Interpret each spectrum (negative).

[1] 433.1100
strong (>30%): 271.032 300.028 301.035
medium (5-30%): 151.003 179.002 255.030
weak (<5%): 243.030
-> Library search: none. Tentative formulas, best first: C15H22N4O9P-, score 0.19.

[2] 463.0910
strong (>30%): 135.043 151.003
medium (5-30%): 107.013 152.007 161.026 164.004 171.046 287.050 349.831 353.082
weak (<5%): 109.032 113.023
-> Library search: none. Tentative formulas, best first: C19H19N4O8S-, score 0.15.
